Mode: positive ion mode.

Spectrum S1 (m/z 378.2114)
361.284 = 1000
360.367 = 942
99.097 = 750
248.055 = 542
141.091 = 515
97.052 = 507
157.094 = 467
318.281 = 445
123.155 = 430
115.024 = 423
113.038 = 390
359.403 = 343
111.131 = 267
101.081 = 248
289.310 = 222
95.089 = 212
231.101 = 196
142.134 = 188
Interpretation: Low-mass fragments fit 142.134 C7H16N3+, 141.091 C8H13O2+. RT = 539 s

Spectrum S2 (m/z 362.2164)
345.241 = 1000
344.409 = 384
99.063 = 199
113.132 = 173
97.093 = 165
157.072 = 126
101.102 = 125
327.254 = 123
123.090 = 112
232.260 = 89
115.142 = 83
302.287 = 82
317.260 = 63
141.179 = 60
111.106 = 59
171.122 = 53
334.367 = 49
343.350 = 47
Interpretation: The ion is C17H32NO7+. A better scan would help confirm this. RT = 544 s

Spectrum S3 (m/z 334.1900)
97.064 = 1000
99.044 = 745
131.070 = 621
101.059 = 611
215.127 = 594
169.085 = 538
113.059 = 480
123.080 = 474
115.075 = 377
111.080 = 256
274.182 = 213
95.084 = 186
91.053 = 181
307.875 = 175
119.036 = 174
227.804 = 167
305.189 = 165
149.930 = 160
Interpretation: Low-mass fragments fit 131.070 C6H11O3+, 123.080 C8H11O+, 115.075 C6H11O2+, 113.059 C6H9O2+, 111.080 C7H11O+, 99.044 C5H7O2+, 97.064 C6H9O+. RT = 529 s

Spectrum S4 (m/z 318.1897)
99.044 = 1000 (C5H7O2+)
97.064 = 426 (C6H9O+)
157.086 = 402 (C8H13O3+ (loss of C7H15NO3))
115.075 = 387 (C6H11O2+)
101.059 = 133 (C5H9O2+)
113.060 = 110 (C6H9O2+)
141.091 = 79 (C8H13O2+ (loss of C7H15NO4))
123.080 = 71 (C8H11O+ (loss of C7H17NO5))
111.044 = 67 (C6H7O2+)
95.085 = 67 (C7H11+)
169.086 = 61 (C9H13O3+ (loss of C6H15NO3))
145.049 = 55 (C6H9O4+ (loss of C9H19NO2))
125.059 = 46 (C7H9O2+ (loss of C8H19NO4))
109.101 = 42 (C8H13+)
Interpretation: C15H28NO6+; most likely C15H24O6 as [M+NH4]+. No structure assigned. RT = 531 s.
Candidates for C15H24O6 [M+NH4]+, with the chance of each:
  CC=COC1C(C2COC(C)(C)O2)OC2OC(C)(C)OC21: 0.11
  none of these: 0.89

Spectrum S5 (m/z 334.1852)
97.064 = 1000 (C6H9O+)
101.059 = 817 (C5H9O2+)
115.075 = 519 (C6H11O2+)
215.127 = 503 (C11H19O4+ (loss of C4H9NO3))
316.188 = 472
99.043 = 472 (C5H7O2+)
113.059 = 424 (C6H9O2+)
131.071 = 408 (C6H11O3+)
123.080 = 395 (C8H11O+)
109.065 = 364 (C7H9O+)
95.085 = 320 (C7H11+)
169.085 = 314 (C9H13O3+ (loss of C6H15NO4))
137.095 = 241 (C9H13O+ (loss of C6H15NO6))
316.229 = 219
274.180 = 173
251.164 = 150
312.839 = 147
123.116 = 144 (C9H15+)
Interpretation: Best ion formula, uncertain: C15H28NO7+. This spectrum alone may not be enough to confirm it. RT = 542 s

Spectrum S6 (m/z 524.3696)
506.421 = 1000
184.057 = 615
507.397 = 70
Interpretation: The ion is C26H55NO7P+. Much of the strong signal is not assigned to this ion. RT = 540 s

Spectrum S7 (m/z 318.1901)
99.044 = 1000 (C5H7O2+)
157.086 = 402 (C8H13O3+ (loss of C7H15NO3))
97.064 = 387 (C6H9O+)
115.075 = 321 (C6H11O2+)
101.059 = 134 (C5H9O2+)
113.059 = 90 (C6H9O2+)
106.086 = 90
123.080 = 77 (C8H11O+ (loss of C7H17NO5))
141.090 = 74 (C8H13O2+ (loss of C7H15NO4))
95.085 = 65 (C7H11+)
137.096 = 58 (C9H13O+ (loss of C6H15NO5))
169.085 = 57 (C9H13O3+ (loss of C6H15NO3))
165.091 = 54 (C10H13O2+ (loss of C5H15NO4))
145.049 = 52 (C6H9O4+ (loss of C9H19NO2))
109.064 = 50 (C7H9O+)
318.186 = 49
109.101 = 47 (C8H13+)
203.091 = 46 (C9H15O5+ (loss of C6H13NO))
Interpretation: C15H28NO6+; most likely C15H24O6 as [M+NH4]+. No structure assigned. RT = 544 s.
Candidates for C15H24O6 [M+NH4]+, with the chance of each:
  CC=COC1C(C2COC(C)(C)O2)OC2OC(C)(C)OC21: 0.11
  none of these: 0.89

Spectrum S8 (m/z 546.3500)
487.278 = 1000 (C23H45NaO7P+ (loss of C3H9N))
146.982 = 511 (C2H5NaO4P+)
546.352 = 405 (C26H54NNaO7P+ precursor)
341.304 = 276 (C21H41O3+)
Interpretation: Probably LPC 18:0, C26H54NO7P, as [M+Na]+. RT = 528 s

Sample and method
Source: Homo sapiens
Acquired on: LTQ Velos ETD
Sample metadata: clinical group: reference population, no known metabolic disease; material: blood plasma; method: LC-MS/MS lipidomics positive mode
Project: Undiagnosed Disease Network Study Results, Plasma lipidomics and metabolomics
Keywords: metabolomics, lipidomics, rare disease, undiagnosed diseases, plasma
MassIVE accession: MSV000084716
